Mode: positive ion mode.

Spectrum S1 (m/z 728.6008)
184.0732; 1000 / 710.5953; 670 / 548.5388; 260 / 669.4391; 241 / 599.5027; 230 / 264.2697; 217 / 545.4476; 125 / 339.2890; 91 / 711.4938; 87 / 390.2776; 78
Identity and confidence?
Losses from the precursor: H2O to 710.5953, C6H12O6 to 548.5388. It comes off at 5.5 min.

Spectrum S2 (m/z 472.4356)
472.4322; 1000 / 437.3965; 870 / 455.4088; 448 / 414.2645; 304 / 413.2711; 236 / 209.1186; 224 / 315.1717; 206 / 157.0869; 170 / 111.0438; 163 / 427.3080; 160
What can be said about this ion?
Low-mass fragments fit 157.0869 C8H13O3+. It comes off at 5.5 min.

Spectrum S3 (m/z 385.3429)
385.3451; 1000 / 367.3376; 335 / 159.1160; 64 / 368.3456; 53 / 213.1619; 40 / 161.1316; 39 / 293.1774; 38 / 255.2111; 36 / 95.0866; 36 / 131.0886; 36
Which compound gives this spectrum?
Ion formula C27H45O+; adduct and structure open. Class: Steroids and steroid derivatives. This scan alone may not settle the call. It comes off at 5.6 min.
Assigned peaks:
385.3451 C27H45O+ precursor
368.3456 C27H44+•
367.3376 C27H43+ (H2O lost)
255.2111 C19H27+ (C8H18O lost)
95.0866 C7H11+
Structure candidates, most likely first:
Vitamin D3, C=C1CCC(O)CC1=CC=C1CCCC2(C)C1CCC2C(C)CCCC(C)C as [M+H]+: 0.12
7alpha-Hydroxycholesterol, CC(C)CCCC(C)C1CCC2C3C(O)C=C4CC(O)CCC4(C)C3CCC12C as [M+H-H2O]+: 0.04
not listed: 0.84

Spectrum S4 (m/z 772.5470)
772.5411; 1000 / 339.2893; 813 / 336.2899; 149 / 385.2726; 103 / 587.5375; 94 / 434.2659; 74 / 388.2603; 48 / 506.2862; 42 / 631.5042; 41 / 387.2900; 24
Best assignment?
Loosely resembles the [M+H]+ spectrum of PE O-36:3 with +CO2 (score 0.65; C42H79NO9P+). It comes off at 6.0 min.

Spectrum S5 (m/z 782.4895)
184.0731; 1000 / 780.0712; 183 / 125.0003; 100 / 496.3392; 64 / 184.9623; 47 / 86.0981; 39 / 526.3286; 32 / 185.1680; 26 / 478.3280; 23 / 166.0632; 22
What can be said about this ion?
Best ion formula, uncertain: C42H73NO10P+. Class: Glycerophospholipids. It comes off at 6.3 min.
Assigned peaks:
496.3392 C24H51NO7P+
184.0731 C5H15NO4P+
125.0003 C2H6O4P+
Structure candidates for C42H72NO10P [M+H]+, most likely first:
CCCCC=CCCCCCCCC(=O)OCC(COP(=O)([O-])OCC[N+](C)(C)C)OC(=O)CCCC=CCC1C=CC(=O)C1C=CC(O)CCCCC: 0.17
CCCCC=CCCCCCCCC(=O)OC(COC(=O)CCCC=CCC1C=CC(=O)C1C=CC(O)CCCCC)COP(=O)([O-])OCC[N+](C)(C)C: 0.06
not listed: 0.77

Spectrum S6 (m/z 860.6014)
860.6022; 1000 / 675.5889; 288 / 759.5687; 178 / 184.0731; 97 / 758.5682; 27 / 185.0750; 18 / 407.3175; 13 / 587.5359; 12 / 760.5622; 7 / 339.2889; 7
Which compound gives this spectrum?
Tentatively the lipid PS 40:2;O (C46H86NO11P, [M+H]+). It comes off at 6.4 min.
Assigned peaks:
860.6022 C46H87NO11P+ precursor
675.5889 C43H80O3P+ (C3H7NO8 lost)
407.3175 C25H43O4+
184.0731 C5H15NO4P+

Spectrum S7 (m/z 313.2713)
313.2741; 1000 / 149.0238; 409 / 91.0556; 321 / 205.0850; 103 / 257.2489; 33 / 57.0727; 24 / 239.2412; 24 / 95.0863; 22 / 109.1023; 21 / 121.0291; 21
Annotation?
Low-mass fragments fit 109.1023 C8H13+, 95.0863 C7H11+. It comes off at 6.4 min.

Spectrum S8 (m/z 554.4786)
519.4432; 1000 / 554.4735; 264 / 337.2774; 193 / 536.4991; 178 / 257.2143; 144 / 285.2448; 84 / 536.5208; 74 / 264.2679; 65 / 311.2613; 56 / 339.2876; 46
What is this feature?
C33H64NO5+; most likely C33H60O5 as [M+NH4]+. No structure assigned. Class: Glycerolipids. This scan alone may not settle the call. It comes off at 6.4 min.
Assigned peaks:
554.4735 C33H64NO5+ precursor
519.4432 C33H59O4+ (H2O + NH3 lost)
285.2448 C17H33O3+
264.2679 C18H34N+
257.2143 C18H27N+•

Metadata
Organism or sample type: Mus musculus
Study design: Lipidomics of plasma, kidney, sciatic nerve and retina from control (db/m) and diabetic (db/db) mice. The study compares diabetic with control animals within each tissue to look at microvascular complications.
Sample metadata: genotype: db/db; enos background: +/+; health: diabetic; material: sciatic nerve
Data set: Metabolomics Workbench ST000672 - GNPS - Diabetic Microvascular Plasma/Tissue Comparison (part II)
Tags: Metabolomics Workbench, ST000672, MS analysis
